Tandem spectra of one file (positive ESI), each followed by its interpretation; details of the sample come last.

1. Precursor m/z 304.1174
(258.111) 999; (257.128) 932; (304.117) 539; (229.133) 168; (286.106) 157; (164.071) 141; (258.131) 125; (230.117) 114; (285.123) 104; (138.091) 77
Precursor loses CH2O2 to 258.111, C2H2O3 to 230.117. By mass alone: 138.091 C8H12NO+. tR 3.3 min.

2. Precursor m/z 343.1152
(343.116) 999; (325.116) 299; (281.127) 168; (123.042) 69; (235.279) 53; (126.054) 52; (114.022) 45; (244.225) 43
Best ion formula, uncertain: C17H20NaO6+. This ion alone may not settle the call. tR 3.3 min.

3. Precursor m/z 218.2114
(218.211) 999 "C12H28NO2+ precursor"; (142.159) 230 "C9H20N+ (loss of C3H8O2)"; (88.076) 102 "C4H10NO+"; (159.117) 74; (200.201) 70 "C12H26NO+ (loss of H2O)"; (106.086) 53 "C4H12NO2+"; (185.036) 46; (173.132) 43; (175.075) 42; (70.065) 42 "C4H8N+"
Likely formula C12H27NO2 ([M+H]+, ion C12H28NO2+). Estimated probability 0.81. tR 3.3 min.
Structure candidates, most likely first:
- 2-[2-hydroxyethyl(octyl)amino]ethanol, CCCCCCCCN(CCO)CCO as [M+H]+ 0.30
- Dodecanoic acid, CCCCCCCCCCCC(=O)O as [M+NH4]+ 0.20
- Methyl undecanoate, CCCCCCCCCCC(=O)OC as [M+NH4]+ 0.03
- not listed 0.47

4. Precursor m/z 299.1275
(281.117) 999 "C18H17O3+ (loss of H2O)"; (147.044) 741 "C9H7O2+"; (263.106) 406 "C18H15O2+ (loss of 2 H2O)"; (253.086) 388 "C16H13O3+ (loss of C2H6O)"; (299.128) 353 "C18H19O4+ precursor"; (225.091) 298 "C15H13O2+ (loss of C3H6O2)"; (107.049) 184 "C7H7O+ from *Cc1cccc(O)c1"; (119.049) 160 "C8H7O+"; (248.083) 149 "C17H12O2+•"; (133.065) 133 "C9H9O+"
[M+H]+ of C18H18O4, probably Enterolactone, O=C1OCC(Cc2cccc(O)c2)C1Cc1cccc(O)c1. Estimated probability 0.74. tR 3.4 min.
Structure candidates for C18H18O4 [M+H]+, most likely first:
- Enterolactone, O=C1OCC(Cc2cccc(O)c2)C1Cc1cccc(O)c1 0.74
- not listed 0.26

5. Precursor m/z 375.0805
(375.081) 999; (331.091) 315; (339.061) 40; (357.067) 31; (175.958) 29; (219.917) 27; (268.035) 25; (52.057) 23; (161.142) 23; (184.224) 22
Formula candidates: C18H16FN2O4S+ (score 0.81, explains 61%). If right, neutral C18H15FN2O4S, [M+H]+. Assuming C18H16FN2O4S+: peaks explained: 339.061 C18H12FN2O2S+, 331.091 C17H16FN2O2S+. Precursor loses 2 H2O to 339.061, CO2 to 331.091. tR 3.4 min.

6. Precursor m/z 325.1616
(325.162) 999 "C15H26NaO6+ precursor"; (249.043) 81; (125.021) 42 "C4H6NaO3+"; (289.180) 39; (81.070) 34 "C6H9+"; (307.150) 33 "C15H24NaO5+ (loss of H2O)"; (109.101) 32 "C8H13+"; (93.070) 28 "C7H9+"; (121.065) 26 "C8H9O+"; (307.188) 25
Best ion formula, uncertain: C15H26NaO6+. This scan alone may not settle the call. Estimated probability 0.73. tR 3.4 min.

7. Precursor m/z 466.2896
(156.077) 999 "C6H10N3O2+"; (110.071) 848 "C5H8N3+"; (466.292) 652 "C24H40N3O6+ precursor"; (93.045) 57 "C5H5N2+"; (235.266) 57; (70.910) 50
Best ion formula, uncertain: C24H40N3O6+. Class: Carboxylic acids and derivatives. This scan alone may not settle the call. Estimated probability 0.78. tR 3.4 min.

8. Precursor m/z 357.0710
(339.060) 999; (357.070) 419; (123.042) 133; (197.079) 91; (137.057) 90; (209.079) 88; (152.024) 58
Formula candidates: C14H19ClNaO7+ (score 0.53, explains 90%). If right, neutral C14H19ClO7, [M+Na]+. Assuming C14H19ClNaO7+: peaks explained: 339.060 C14H17ClNaO6+, 209.079 C9H14NaO4+, 197.079 C8H14NaO4+, 137.057 C6H10NaO2+, 123.042 C5H8NaO2+. Precursor loses H2O to 339.060. tR 3.4 min.

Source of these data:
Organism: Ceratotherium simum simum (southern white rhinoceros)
Acquired on: Q Exactive
Preparation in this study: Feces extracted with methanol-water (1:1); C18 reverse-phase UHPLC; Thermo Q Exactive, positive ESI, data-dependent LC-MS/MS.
This injection: extract: methanol-water (1:1); sex: female; method: C18 reverse phase, positive ESI, Q Exactive; setting: zoo; latitude and longitude as deposited: 32.88 N, 117.23 W; health: healthy; material: feces
Title: SD Zoo - Rhino fecal samples 2019
Keywords: Rhino, fecal
